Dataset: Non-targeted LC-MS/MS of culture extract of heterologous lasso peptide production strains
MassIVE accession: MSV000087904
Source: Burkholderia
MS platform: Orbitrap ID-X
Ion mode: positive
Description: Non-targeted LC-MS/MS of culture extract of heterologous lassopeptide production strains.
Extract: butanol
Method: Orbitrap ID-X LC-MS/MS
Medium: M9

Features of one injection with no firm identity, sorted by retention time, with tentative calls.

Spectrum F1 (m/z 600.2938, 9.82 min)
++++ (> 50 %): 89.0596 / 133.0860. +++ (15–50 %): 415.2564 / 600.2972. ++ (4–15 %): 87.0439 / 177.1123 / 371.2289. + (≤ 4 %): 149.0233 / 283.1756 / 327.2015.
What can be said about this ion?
Ion formula probably C22H50NO15S+.
Annotated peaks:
- 415.2564 C21H37NO7+•
- 371.2289 C16H35O9+
- 177.1123 C8H17O4+
- 133.0860 C6H13O3+
- 89.0596 C4H9O2+
- 87.0439 C4H7O2+

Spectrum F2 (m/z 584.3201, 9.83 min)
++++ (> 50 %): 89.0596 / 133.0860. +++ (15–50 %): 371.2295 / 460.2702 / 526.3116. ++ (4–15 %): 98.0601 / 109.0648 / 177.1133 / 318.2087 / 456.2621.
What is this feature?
Ion C31H47NNaO8+, likely [M+Na]+ of C31H47NO8; structure open. A better scan would help confirm this.
Annotated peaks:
- 526.3116 C29H45NNaO6+
- 460.2702 C26H38NO6+
- 371.2295 C19H33NO6+•
- 109.0648 C7H9O+
- 98.0601 C5H8NO+
Chance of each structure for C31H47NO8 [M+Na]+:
- CCCC(=O)CC1CC2(CO2)C(O)C(C=CC(C)=CCC2OC(C)C(NC(=O)C=CC(C)OC(C)=O)CC2C)O1 10%
- none of these 90%

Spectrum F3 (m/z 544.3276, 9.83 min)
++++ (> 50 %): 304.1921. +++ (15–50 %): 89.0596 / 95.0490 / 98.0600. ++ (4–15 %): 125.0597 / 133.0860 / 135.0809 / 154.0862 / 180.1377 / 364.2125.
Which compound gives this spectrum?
By mass alone: 154.0862 C8H12NO2+, 135.0809 C9H11O+, 133.0860 C6H13O3+, 125.0597 C7H9O2+, 98.0600 C5H8NO+, 95.0490 C6H7O+, 89.0596 C4H9O2+. Possible markers: 89.0596 (polyethylene glycol unit).

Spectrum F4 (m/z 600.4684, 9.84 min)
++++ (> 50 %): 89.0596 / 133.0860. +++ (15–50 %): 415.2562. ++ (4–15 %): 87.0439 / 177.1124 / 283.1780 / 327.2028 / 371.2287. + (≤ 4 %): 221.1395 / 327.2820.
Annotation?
Likely Polidocanol, CCCCCCCCCCCCOCCOCCOCCOCCOCCOCCOCCOCCOCCO or a close isomer (C30H62O10, [M+NH4]+).
Annotated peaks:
- 371.2287 C16H35O9+
- 327.2028 C14H31O8+
- 177.1124 C8H17O4+
- 133.0860 C6H13O3+
- 89.0596 C4H9O2+
- 87.0439 C4H7O2+
Chance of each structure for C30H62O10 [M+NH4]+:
- Polidocanol, CCCCCCCCCCCCOCCOCCOCCOCCOCCOCCOCCOCCOCCO 86%
- none of these 14%

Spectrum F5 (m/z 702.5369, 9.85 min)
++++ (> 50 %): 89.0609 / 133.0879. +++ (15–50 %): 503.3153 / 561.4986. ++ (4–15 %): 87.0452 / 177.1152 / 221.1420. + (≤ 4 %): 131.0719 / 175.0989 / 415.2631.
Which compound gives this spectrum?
Ion formula probably C35H76NO12+.

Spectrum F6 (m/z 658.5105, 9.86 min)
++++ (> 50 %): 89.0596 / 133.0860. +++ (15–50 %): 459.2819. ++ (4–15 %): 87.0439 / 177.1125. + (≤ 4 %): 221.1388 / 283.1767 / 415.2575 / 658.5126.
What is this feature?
Ion C33H72NO11+, likely [M+NH4]+ of C33H68O11; structure open.
Annotated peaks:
- 658.5126 precursor
- 459.2819 C20H43O11+
- 177.1125 C8H17O4+
- 133.0860 C6H13O3+
- 89.0596 C4H9O2+
- 87.0439 C4H7O2+
Chance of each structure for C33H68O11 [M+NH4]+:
- C13-Alcohol-10-ethoxylate, CCCCCCCCCCCCCOCCOCCOCCOCCOCCOCCOCCOCCOCCOCCO 23%
- CCCCCCCCCCCC(C)OCCOCCOCCOCCOCCOCCOCCOCCOCCOCCO 20%
- CC(C)CCCCCCCCCCOCCOCCOCCOCCOCCOCCOCCOCCOCCOCCO 5%
- none of these 52%

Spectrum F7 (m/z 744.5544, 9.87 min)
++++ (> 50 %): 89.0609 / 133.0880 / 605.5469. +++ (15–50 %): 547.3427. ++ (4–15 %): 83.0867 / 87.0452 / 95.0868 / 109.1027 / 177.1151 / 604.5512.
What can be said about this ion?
Ion formula probably C41H79NO8P+. A better scan would help confirm this.

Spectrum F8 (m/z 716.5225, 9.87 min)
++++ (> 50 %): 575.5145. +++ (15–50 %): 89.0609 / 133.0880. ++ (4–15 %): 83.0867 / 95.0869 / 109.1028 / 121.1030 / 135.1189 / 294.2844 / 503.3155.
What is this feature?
Ion C39H75NO8P+, likely [M+H]+ of C39H74NO8P; structure open.
Annotated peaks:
- 575.5145 C34H72O4P+

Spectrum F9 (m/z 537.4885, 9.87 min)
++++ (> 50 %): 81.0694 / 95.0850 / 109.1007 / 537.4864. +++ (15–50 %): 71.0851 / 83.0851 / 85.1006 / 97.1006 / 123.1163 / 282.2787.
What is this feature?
Tentative formulas, best first: C34H65O4+ (score 0.85, explains 77%). The first would be C34H64O4 as [M+H]+. Under C34H65O4+: peaks explained: 123.1163 C9H15+, 109.1007 C8H13+, 97.1006 C7H13+, 95.0850 C7H11+, 85.1006 C6H13+, 83.0851 C6H11+, 81.0694 C6H9+, 71.0851 C5H11+.

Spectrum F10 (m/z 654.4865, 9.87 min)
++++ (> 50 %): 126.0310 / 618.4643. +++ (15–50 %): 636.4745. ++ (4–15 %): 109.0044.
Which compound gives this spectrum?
Ion C37H69NO6P+, likely [M+H]+ of C37H68NO6P; structure open.
Annotated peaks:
- 636.4745 C37H67NO5P+
- 618.4643 C37H65NO4P+
- 126.0310 C2H9NO3P+
- 109.0044 C2H6O3P+
Chance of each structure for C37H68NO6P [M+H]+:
- CC(CCC(O)C(O)C(O)COP(=O)(O)CCN)C1CCC2(C)C1CCC1(C)C2CCC2C3(C)CCCC(C)(C)C3CCC21C (in silico) 14%
- none of these 86%

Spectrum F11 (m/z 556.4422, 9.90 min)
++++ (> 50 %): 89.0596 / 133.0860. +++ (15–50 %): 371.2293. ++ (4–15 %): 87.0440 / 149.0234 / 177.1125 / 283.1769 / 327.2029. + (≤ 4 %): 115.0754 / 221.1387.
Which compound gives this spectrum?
Likely Octaethylene glycol monododecyl ether, CCCCCCCCCCCCOCCOCCOCCOCCOCCOCCOCCOCCO or a close isomer (C28H58O9, [M+NH4]+).
Annotated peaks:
- 177.1125 C8H17O4+
- 149.0234 C8H5O3+
- 133.0860 C6H13O3+
- 89.0596 C4H9O2+
- 87.0440 C4H7O2+
Chance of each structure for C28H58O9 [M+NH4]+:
- Octaethylene glycol monododecyl ether, CCCCCCCCCCCCOCCOCCOCCOCCOCCOCCOCCOCCO 71%
- none of these 29%

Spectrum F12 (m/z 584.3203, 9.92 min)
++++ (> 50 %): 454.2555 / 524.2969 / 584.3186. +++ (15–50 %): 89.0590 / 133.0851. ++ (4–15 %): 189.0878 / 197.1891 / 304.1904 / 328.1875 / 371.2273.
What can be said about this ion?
Tentatively CCCC(=O)CC1CC2(CO2)C(O)C(C=CC(C)=CCC2OC(C)C(NC(=O)C=CC(C)OC(C)=O)CC2C)O1 or a related isomer (C31H47NO8, [M+Na]+).
Annotated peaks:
- 584.3186 precursor
- 524.2969 C29H43NNaO6+
- 454.2555 C25H37NNaO5+
- 328.1875 C18H27NNaO3+
- 304.1904 C18H26NO3+
- 197.1891 C13H25O+
- 189.0878 C10H14NaO2+
Chance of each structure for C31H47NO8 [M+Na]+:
- CCCC(=O)CC1CC2(CO2)C(O)C(C=CC(C)=CCC2OC(C)C(NC(=O)C=CC(C)OC(C)=O)CC2C)O1 11%
- none of these 89%

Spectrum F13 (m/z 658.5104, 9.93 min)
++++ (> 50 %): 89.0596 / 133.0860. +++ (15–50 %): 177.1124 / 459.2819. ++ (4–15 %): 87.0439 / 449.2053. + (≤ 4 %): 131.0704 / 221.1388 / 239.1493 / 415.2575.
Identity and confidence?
Ion C33H72NO11+, likely [M+NH4]+ of C33H68O11; structure open.
Annotated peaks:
- 459.2819 C20H43O11+
- 177.1124 C8H17O4+
- 133.0860 C6H13O3+
- 89.0596 C4H9O2+
- 87.0439 C4H7O2+
Chance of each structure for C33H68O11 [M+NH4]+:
- C13-Alcohol-10-ethoxylate, CCCCCCCCCCCCCOCCOCCOCCOCCOCCOCCOCCOCCOCCOCCO 23%
- CCCCCCCCCCCC(C)OCCOCCOCCOCCOCCOCCOCCOCCOCCOCCO 20%
- CC(C)CCCCCCCCCCOCCOCCOCCOCCOCCOCCOCCOCCOCCOCCO 5%
- none of these 52%

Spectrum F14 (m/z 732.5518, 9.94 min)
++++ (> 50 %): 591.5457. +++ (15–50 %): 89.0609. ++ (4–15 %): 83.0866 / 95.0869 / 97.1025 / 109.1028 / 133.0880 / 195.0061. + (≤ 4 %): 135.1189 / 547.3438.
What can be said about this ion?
Ion formula probably C36H78NO13+. A better scan would help confirm this.

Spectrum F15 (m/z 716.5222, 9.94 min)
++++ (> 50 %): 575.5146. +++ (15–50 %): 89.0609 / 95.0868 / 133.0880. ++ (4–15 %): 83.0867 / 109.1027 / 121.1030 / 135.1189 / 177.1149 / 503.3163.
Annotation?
Ion C39H75NO8P+, likely [M+H]+ of C39H74NO8P; structure open.
Annotated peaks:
- 575.5146 C34H72O4P+

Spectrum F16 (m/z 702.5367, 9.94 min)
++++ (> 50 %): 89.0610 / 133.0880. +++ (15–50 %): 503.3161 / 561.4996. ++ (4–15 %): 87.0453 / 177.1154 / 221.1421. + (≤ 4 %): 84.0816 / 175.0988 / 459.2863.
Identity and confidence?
Ion formula probably C35H76NO12+.

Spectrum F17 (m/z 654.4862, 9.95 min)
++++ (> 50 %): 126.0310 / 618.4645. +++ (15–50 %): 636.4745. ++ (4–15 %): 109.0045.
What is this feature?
Ion C37H69NO6P+, likely [M+H]+ of C37H68NO6P; structure open.
Annotated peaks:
- 636.4745 C37H67NO5P+
- 618.4645 C37H65NO4P+
- 126.0310 C2H9NO3P+
- 109.0045 C2H6O3P+
Chance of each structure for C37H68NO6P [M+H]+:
- CC(CCC(O)C(O)C(O)COP(=O)(O)CCN)C1CCC2(C)C1CCC1(C)C2CCC2C3(C)CCCC(C)(C)C3CCC21C (in silico) 14%
- none of these 86%

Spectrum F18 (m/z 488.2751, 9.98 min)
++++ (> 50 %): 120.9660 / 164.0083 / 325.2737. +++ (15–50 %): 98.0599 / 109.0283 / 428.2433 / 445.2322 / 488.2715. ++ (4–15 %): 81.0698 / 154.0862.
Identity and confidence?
Probably LPE 17:1, C22H44NO7P, as [M+Na]+.
Annotated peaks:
- 488.2715 precursor
- 445.2322 C20H39NaO7P+
- 325.2737 C20H37O3+
- 164.0083 C2H8NNaO4P+
- 154.0862 C8H12NO2+
- 109.0283 C6H5O2+
- 98.0599 C5H8NO+
- 81.0698 C6H9+

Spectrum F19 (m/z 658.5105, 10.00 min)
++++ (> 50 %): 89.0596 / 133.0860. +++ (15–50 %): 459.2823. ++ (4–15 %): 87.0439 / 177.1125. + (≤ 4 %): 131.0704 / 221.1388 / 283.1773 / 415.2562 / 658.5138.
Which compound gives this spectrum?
Ion C33H72NO11+, likely [M+NH4]+ of C33H68O11; structure open.
Annotated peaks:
- 658.5138 precursor
- 177.1125 C8H17O4+
- 133.0860 C6H13O3+
- 89.0596 C4H9O2+
- 87.0439 C4H7O2+
Chance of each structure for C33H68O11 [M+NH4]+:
- C13-Alcohol-10-ethoxylate, CCCCCCCCCCCCCOCCOCCOCCOCCOCCOCCOCCOCCOCCOCCO 23%
- CCCCCCCCCCCC(C)OCCOCCOCCOCCOCCOCCOCCOCCOCCOCCO 20%
- CC(C)CCCCCCCCCCOCCOCCOCCOCCOCCOCCOCCOCCOCCOCCO 5%
- none of these 52%

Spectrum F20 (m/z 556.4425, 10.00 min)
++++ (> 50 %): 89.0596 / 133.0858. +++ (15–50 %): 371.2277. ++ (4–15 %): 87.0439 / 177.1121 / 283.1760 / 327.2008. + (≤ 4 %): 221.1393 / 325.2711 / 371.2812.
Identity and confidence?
Likely Octaethylene glycol monododecyl ether, CCCCCCCCCCCCOCCOCCOCCOCCOCCOCCOCCOCCO or a close isomer (C28H58O9, [M+NH4]+).
Annotated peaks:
- 371.2277 C16H35O9+
- 327.2008 C14H31O8+
- 283.1760 C12H27O7+
- 177.1121 C8H17O4+
- 133.0858 C6H13O3+
- 89.0596 C4H9O2+
- 87.0439 C4H7O2+
Chance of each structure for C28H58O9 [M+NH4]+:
- Octaethylene glycol monododecyl ether, CCCCCCCCCCCCOCCOCCOCCOCCOCCOCCOCCOCCO 71%
- none of these 29%

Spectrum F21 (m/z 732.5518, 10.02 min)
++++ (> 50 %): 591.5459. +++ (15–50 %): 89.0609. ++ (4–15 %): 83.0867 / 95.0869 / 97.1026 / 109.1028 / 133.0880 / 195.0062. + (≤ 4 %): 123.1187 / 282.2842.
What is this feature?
Ion formula probably C36H78NO13+. A better scan would help confirm this.

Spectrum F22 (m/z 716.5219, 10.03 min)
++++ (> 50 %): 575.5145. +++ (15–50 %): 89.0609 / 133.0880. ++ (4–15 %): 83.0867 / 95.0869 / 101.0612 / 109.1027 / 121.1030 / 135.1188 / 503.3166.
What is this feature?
Ion C39H75NO8P+, likely [M+H]+ of C39H74NO8P; structure open.
Annotated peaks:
- 575.5145 C34H72O4P+

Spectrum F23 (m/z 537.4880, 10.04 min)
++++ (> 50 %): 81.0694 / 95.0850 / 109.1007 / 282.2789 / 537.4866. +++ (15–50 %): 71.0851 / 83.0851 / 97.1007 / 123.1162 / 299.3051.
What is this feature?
By mass alone: 123.1162 C9H15+, 109.1007 C8H13+, 97.1007 C7H13+, 95.0850 C7H11+, 83.0851 C6H11+, 81.0694 C6H9+, 71.0851 C5H11+.

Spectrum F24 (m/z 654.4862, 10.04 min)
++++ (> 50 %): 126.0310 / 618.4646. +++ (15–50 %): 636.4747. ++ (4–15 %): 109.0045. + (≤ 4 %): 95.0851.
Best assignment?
Ion C37H69NO6P+, likely [M+H]+ of C37H68NO6P; structure open.
Annotated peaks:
- 636.4747 C37H67NO5P+
- 618.4646 C37H65NO4P+
- 126.0310 C2H9NO3P+
- 109.0045 C2H6O3P+
Chance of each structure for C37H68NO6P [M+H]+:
- CC(CCC(O)C(O)C(O)COP(=O)(O)CCN)C1CCC2(C)C1CCC1(C)C2CCC2C3(C)CCCC(C)(C)C3CCC21C (in silico) 14%
- none of these 86%

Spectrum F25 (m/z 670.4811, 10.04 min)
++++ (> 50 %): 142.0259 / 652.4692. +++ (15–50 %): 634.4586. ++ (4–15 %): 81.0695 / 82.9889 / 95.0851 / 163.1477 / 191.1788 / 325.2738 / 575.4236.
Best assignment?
Losses from the precursor: H2O to 652.4692, 2 H2O to 634.4586. Tentative formulas, best first: C37H69NO7P+ (score 0.73, explains 100%); C44H64NO4+ (score 0.20, explains 94%). The first would be C37H68NO7P as [M+H]+. Under C37H69NO7P+: peaks explained: 652.4692 C37H67NO6P+, 634.4586 C37H65NO5P+, 575.4236 C35H60O4P+, 325.2738 C20H37O3+, 191.1788 C14H23+, 163.1477 C12H19+, 142.0259 C2H9NO4P+, 95.0851 C7H11+, 82.9889 H4O3P+, 81.0695 C6H9+.

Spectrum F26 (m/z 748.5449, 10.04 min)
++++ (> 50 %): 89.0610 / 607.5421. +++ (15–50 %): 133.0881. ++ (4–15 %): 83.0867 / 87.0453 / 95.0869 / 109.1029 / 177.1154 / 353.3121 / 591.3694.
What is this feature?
Ion formula probably C36H78NO14+. A better scan would help confirm this.

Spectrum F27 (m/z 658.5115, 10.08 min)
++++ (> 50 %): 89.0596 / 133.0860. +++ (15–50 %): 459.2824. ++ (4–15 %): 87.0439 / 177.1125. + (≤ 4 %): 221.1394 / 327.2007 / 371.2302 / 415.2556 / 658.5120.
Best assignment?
Ion C33H72NO11+, likely [M+NH4]+ of C33H68O11; structure open.
Annotated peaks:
- 658.5120 precursor
- 177.1125 C8H17O4+
- 133.0860 C6H13O3+
- 89.0596 C4H9O2+
- 87.0439 C4H7O2+
Chance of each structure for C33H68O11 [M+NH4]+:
- C13-Alcohol-10-ethoxylate, CCCCCCCCCCCCCOCCOCCOCCOCCOCCOCCOCCOCCOCCOCCO 23%
- CCCCCCCCCCCC(C)OCCOCCOCCOCCOCCOCCOCCOCCOCCOCCO 20%
- CC(C)CCCCCCCCCCOCCOCCOCCOCCOCCOCCOCCOCCOCCOCCO 5%
- none of these 52%

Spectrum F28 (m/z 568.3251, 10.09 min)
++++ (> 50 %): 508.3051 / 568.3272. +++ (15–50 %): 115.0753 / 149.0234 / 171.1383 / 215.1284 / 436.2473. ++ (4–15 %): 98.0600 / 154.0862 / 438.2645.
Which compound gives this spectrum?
By mass alone: 171.1383 C10H19O2+, 154.0862 C8H12NO2+, 115.0753 C6H11O2+, 98.0600 C5H8NO+. Tentative formulas, best first: C31H47NNaO7+ (score 0.09, explains 96%).

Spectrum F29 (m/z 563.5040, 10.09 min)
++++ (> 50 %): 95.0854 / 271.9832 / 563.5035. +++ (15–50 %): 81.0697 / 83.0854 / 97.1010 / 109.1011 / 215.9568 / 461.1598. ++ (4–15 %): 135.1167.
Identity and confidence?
Ion formula probably C36H67O4+.
Annotated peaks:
- 563.5035 precursor
- 135.1167 C10H15+
- 109.1011 C8H13+
- 97.1010 C7H13+
- 95.0854 C7H11+
- 83.0854 C6H11+
- 81.0697 C6H9+

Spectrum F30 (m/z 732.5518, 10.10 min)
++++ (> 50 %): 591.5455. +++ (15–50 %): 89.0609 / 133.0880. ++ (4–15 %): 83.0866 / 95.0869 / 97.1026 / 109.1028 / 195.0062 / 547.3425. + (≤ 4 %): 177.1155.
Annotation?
Ion formula probably C36H78NO13+. A better scan would help confirm this.
